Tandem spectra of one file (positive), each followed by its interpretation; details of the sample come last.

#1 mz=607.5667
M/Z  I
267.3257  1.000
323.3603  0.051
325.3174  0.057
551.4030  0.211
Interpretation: Composition C39H75O4+; not identified further. A better scan would help confirm this. Retention 25.0 min.

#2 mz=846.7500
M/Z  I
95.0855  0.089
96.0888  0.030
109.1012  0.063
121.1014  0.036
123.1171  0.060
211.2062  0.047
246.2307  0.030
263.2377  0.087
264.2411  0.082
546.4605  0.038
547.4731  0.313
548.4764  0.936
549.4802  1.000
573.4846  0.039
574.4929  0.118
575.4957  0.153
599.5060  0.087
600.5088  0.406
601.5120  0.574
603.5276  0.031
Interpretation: Tentative composition C53H98NO6+. What was isolated is the M+2 isotope of that ion. Retention 26.8 min.

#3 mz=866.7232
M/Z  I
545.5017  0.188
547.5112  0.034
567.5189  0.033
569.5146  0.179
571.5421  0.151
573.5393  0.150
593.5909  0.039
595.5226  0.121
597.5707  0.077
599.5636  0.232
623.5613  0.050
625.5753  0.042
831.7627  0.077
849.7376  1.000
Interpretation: Tentative composition C55H96NO6+. Retention 26.1 min.

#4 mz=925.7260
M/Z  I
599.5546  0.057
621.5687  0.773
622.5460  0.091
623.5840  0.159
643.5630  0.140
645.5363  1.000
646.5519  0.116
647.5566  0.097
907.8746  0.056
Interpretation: Likely formula C59H98O6 ([M+Na]+, ion C59H98NaO6+). Likely class: Glycerolipids. A better scan would help confirm this. (p = 0.89). Retention 26.8 min.
Fragment ions: 647.5566 = C39H76NaO5+ | 643.5630 = C40H76NaO4+

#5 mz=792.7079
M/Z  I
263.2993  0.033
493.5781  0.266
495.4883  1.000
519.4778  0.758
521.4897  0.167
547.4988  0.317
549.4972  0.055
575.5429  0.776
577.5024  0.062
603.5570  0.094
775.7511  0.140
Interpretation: Composition C49H94NO6+; not identified further. Likely class: Glycerolipids. A better scan would help confirm this. (p = 0.98). Retention 26.7 min.
Fragment ions: 603.5570 = C36H75O6+ loss of C13H19N | 575.5429 = C38H71O3+ | 547.4988 = C35H65NO3+• | 519.4778 = C34H63O3+

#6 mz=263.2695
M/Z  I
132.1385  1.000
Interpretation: Tentative composition C14H35N2O2+. (p = 0.74). Retention 25.5 min.
Fragment ions: 132.1385 = C7H18NO+ loss of C7H17NO

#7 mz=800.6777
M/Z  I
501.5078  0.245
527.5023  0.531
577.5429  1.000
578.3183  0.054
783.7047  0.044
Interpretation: Composition C50H90NO6+; not identified further. Likely class: Glycerolipids. A better scan would help confirm this. (p = 0.94). Retention 26.1 min.
Fragment ions: 527.5023 = C33H67O4+

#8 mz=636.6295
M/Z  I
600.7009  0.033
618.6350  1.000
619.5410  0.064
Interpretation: Tentative composition C41H82NO3+. Much of the strong signal is not assigned to this ion. Retention 24.9 min.

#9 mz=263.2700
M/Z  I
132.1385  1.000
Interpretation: Tentative composition C14H35N2O2+. (p = 0.74). Retention 25.8 min.
Fragment ions: 132.1385 = C7H18NO+ loss of C7H17NO

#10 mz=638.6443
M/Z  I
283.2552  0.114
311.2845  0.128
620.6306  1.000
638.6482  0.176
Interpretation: Tentative composition C41H84NO3+. Retention 25.2 min.

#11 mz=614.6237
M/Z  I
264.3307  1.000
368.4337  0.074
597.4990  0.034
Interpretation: Tentative composition C42H80NO+. Another ion of the same compound would help confirm this. Much of the strong signal is not assigned to this ion. Retention 25.3 min.

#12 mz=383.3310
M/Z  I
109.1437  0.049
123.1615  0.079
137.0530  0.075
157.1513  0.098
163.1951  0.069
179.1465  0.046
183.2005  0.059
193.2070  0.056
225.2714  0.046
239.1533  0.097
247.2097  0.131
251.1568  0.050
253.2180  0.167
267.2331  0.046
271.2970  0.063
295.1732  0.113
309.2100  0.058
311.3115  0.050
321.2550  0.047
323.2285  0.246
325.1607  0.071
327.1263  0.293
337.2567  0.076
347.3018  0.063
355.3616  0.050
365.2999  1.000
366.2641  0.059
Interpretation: Tentative composition C27H43O+. A better scan would help confirm this. Retention 24.9 min.

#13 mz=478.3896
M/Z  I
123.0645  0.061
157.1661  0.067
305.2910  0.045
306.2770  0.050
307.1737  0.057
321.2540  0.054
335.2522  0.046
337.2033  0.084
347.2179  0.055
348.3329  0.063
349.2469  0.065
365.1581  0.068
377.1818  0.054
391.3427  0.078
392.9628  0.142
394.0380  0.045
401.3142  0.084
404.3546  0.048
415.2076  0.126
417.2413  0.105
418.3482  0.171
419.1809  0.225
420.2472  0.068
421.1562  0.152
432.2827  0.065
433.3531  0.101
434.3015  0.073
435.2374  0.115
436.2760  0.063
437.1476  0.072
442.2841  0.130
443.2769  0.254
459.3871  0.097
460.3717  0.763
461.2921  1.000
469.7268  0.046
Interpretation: Tentative composition C29H52NO4+. A better scan would help confirm this. Retention 25.7 min.

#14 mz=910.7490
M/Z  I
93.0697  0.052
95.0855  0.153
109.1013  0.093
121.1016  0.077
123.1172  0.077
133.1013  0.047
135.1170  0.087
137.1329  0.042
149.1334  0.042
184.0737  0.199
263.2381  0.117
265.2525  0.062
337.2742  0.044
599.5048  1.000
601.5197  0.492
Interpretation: Tentative composition C57H100NO7+. Retention 25.9 min.
Fragment ions: 601.5197 = C39H69O4+ | 599.5048 = C39H67O4+ | 337.2742 = C21H37O3+ | 265.2525 = C18H33O+ | 263.2381 = C18H31O+ | 184.0737 = C9H12O4+• | 149.1334 = C11H17+ | 137.1329 = C10H17+ | 135.1170 = C10H15+ | 133.1013 = C10H13+ | 123.1172 = C9H15+ | 121.1016 = C9H13+ | 109.1013 = C8H13+ | 95.0855 = C7H11+ | 93.0697 = C7H9+

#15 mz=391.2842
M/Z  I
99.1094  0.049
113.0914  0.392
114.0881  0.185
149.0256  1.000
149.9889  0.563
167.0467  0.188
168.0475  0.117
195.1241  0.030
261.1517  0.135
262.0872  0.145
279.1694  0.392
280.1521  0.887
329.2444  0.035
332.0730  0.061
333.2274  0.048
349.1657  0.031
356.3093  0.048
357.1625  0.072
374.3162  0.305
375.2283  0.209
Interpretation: Tentative composition C24H39O4+. Much of the strong signal is not assigned to this ion. Retention 25.4 min.

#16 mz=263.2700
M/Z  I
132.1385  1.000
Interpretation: Tentative composition C14H35N2O2+. (p = 0.74). Retention 26.5 min.
Fragment ions: 132.1385 = C7H18NO+ loss of C7H17NO

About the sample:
Organism: Homo sapiens
Mass spectrometer: LTQ Velos ETD
This injection: material: blood plasma; method: LC-MS/MS lipidomics, positive mode
Study: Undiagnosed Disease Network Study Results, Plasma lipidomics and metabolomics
